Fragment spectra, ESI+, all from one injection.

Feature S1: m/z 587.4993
226.9492:4 304.2575:13 305.2461:15[C20H33O2+] 306.2535:5 519.2520:5 585.5350:7 587.4995:100[precursor]
Call: Best ion formula, uncertain: C36H68NaO4+. This scan alone may not settle the call. Estimated probability 0.76. RT 11.4 min.

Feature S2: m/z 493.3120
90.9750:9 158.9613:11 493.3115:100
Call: Ion formula C26H46NaO7+; adduct and structure open. Another ion of the same compound would help confirm this. RT 11.9 min.

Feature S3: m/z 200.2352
91.0510:3 116.1420:24[C7H18N+ (loss of C6H12)] 130.0639:2 161.1071:2 186.0862:2 200.2351:100[precursor]
Call: Best ion formula, uncertain: C13H30N+. This scan alone may not settle the call. Estimated probability 0.89. RT 12.1 min.

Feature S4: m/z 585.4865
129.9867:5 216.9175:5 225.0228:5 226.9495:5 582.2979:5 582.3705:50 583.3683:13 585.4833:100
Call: Best ion formula, uncertain: C36H66NaO4+. This scan alone may not settle the call. RT 10.9 min.

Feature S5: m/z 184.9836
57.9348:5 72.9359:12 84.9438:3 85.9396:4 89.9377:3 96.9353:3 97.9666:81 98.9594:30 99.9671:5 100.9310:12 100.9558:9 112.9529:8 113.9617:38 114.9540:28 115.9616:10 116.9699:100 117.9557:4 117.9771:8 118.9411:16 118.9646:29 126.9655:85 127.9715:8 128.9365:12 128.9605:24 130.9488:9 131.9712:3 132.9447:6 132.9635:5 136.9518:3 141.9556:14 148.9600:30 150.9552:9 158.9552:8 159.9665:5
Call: Likely inorganic or metal-containing ion. Estimated probability 0.80. RT 12.3 min.

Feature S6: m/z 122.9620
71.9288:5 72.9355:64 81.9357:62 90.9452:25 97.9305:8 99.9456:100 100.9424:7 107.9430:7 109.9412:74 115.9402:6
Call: Likely inorganic or metal-containing ion. Estimated probability 0.80. RT 12.4 min.

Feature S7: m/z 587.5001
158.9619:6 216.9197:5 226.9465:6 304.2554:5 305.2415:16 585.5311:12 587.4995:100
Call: Best ion formula, uncertain: C36H68NaO4+. This scan alone may not settle the call. RT 11.5 min.

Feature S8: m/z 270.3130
132.1004:3 148.0869:3 176.1391:3 185.2120:3 186.2194:41[C12H28N+ (loss of C6H12)] 187.2213:5 230.1364:3 270.3132:100[precursor]
Call: Ion formula C18H40N+; adduct and structure open. This scan alone may not settle the call. Estimated probability 0.93. RT 12.1 min.

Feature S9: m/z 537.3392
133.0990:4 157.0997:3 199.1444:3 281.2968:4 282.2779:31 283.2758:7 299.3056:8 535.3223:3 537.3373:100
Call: Best ion formula, uncertain: C30H49O8+. This scan alone may not settle the call. RT 11.7 min.

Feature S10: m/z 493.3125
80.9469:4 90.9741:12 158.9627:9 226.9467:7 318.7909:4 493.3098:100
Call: Best ion formula, uncertain: C26H46NaO7+. Another ion of the same compound would help confirm this. RT 11.9 min.

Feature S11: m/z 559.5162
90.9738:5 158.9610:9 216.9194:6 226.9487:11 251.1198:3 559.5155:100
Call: Likely inorganic or metal-containing ion. This scan alone may not settle the call. Estimated probability 0.76. RT 12.0 min.

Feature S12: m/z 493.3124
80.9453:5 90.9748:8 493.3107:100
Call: Best ion formula, uncertain: C26H46NaO7+. Another ion of the same compound would help confirm this. RT 11.1 min.

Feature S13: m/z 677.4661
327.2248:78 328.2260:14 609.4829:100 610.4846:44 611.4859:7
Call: Ranked ion formulas (unconfirmed): C36H71O7P2+, score 0.12. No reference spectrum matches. RT 11.4 min.

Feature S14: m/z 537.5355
281.2928:17[C18H37N2+] 282.2770:100[C18H36NO+] 283.2809:20 284.2850:3 299.3038:25[C18H39N2O+] 300.3074:6 537.5357:4[precursor]
Call: [M+H]+ of C34H68N2O2; a weak lead is N-[2-(hexadecanoylamino)ethyl]hexadecanamide, CCCCCCCCCCCCCCCC(=O)NCCNC(=O)CCCCCCCCCCCCCCC or something close to it. Class: Fatty Acyls. Estimated probability 0.68. RT 11.3 min.
Chance of each structure for C34H68N2O2 [M+H]+: N-[2-(hexadecanoylamino)ethyl]hexadecanamide, CCCCCCCCCCCCCCCC(=O)NCCNC(=O)CCCCCCCCCCCCCCC, p=0.68; not listed, p=0.32

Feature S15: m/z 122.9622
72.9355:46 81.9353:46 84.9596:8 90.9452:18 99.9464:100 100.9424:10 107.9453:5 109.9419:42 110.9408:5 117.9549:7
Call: Likely inorganic or metal-containing ion. Estimated probability 0.80. RT 12.4 min.

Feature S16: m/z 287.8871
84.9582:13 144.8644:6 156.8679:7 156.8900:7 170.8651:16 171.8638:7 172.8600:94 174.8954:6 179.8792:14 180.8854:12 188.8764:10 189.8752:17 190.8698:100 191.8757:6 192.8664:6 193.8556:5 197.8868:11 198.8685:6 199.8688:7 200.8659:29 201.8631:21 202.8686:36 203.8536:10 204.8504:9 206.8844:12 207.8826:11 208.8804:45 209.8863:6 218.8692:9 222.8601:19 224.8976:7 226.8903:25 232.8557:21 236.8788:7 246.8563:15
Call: Likely inorganic or metal-containing ion. Estimated probability 0.80. RT 12.4 min.

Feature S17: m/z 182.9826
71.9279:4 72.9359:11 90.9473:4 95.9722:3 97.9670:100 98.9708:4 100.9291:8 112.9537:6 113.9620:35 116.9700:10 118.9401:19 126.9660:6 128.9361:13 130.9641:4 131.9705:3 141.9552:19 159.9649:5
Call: Likely inorganic or metal-containing ion. Estimated probability 0.80. RT 12.3 min.

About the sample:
Organism: Homo sapiens
Acquired on: maXis
Preparation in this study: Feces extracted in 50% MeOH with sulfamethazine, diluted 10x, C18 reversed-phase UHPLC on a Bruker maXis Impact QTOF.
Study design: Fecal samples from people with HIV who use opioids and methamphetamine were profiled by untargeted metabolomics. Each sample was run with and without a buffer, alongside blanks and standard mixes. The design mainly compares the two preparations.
Run details: extract: 50% methanol; method: C18 RP-UHPLC, Bruker maXis Impact; treatment: no buffer; clinical group: HIV infection with opioid and methamphetamine addiction; material: feces
Data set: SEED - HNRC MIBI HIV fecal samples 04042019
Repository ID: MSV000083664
